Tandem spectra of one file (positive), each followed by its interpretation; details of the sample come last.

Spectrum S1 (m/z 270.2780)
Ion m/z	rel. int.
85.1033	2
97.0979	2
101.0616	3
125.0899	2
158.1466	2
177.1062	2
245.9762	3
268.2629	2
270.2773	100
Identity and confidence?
Ion formula probably C17H36NO+. This scan alone may not settle the call. Retention 8.2 min.

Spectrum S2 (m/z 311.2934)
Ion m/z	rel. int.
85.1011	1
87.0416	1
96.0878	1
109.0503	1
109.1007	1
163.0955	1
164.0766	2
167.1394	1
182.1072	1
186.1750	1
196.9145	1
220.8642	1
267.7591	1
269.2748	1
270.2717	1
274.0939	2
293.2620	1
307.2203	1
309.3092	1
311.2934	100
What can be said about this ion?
The ion is C20H39O2+. This scan alone may not settle the call. Retention 8.1 min.

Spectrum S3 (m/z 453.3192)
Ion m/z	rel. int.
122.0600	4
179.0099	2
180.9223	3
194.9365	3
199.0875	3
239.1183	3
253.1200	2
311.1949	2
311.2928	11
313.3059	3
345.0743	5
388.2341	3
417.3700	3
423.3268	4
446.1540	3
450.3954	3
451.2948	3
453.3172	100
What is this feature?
Ion formula probably C26H45O6+. This scan alone may not settle the call. Retention 8.0 min.

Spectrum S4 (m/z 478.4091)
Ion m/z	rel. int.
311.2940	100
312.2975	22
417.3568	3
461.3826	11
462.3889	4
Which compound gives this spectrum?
The ion is C26H56NO6+. Some main peaks are unassigned, so the spectrum may be mixed. Retention 8.2 min.

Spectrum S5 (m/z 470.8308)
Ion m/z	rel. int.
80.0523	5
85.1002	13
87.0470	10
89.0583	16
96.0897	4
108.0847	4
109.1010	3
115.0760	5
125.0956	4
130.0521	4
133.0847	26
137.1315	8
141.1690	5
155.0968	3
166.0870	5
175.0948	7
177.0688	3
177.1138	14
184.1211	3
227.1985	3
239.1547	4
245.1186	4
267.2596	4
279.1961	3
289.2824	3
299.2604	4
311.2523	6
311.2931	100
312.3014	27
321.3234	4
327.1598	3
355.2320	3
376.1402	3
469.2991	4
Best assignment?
Fragments with one fitting formula: 137.1315 C10H17+, 85.1002 C6H13+. Retention 8.0 min.

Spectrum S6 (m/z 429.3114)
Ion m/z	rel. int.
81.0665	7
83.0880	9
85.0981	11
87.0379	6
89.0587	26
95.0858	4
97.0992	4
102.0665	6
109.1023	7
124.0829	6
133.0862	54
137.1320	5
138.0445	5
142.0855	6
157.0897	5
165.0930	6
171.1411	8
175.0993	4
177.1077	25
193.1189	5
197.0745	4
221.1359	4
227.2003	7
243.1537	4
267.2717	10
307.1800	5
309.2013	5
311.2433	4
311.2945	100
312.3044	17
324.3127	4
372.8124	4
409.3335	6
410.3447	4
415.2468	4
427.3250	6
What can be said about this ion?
Fragments with one fitting formula: 133.0862 C6H13O3+, 89.0587 C4H9O2+. Retention 8.0 min.

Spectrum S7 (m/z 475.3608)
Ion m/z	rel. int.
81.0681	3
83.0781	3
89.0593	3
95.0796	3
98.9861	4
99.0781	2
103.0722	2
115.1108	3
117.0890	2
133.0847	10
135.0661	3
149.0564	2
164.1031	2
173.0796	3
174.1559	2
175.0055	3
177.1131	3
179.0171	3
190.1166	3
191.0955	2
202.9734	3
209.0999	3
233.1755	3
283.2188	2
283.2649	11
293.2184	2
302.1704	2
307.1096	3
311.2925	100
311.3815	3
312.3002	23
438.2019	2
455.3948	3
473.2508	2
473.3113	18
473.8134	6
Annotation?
Tentatively 2-[2-[2-(2-octadecanoyloxyethoxy)ethoxy]ethoxy]acetic acid, CCCCCCCCCCCCCCCCCC(=O)OCCOCCOCCOCC(=O)O or a related isomer (C26H50O7, [M+H]+). Retention 8.0 min.
Ranked candidates for C26H50O7 [M+H]+: 2-[2-[2-(2-octadecanoyloxyethoxy)ethoxy]ethoxy]acetic acid, CCCCCCCCCCCCCCCCCC(=O)OCCOCCOCCOCC(=O)O (0.63); not listed (0.37)
Peak formulas, by exact mass: 311.2925: C20H39O2+

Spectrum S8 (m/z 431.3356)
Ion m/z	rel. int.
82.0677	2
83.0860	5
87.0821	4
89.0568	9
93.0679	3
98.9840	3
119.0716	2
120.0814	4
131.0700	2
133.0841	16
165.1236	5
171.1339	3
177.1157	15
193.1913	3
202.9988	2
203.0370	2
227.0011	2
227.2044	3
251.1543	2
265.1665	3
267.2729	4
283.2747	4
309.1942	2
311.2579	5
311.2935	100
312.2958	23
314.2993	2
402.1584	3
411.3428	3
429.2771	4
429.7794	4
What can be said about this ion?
The ion is C24H47O6+. This scan alone may not settle the call. Retention 8.0 min.
Peak formulas, by exact mass: 311.2935: C20H39O2+; 311.2579: C19H35O3+; 83.0860: C6H11+

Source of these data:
Organism or sample type: Homo sapiens
Instrument: maXis
Study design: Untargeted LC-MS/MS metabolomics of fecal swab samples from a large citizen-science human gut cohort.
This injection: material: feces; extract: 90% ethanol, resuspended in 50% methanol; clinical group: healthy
Dataset: AmericanGut3K dataset
MassIVE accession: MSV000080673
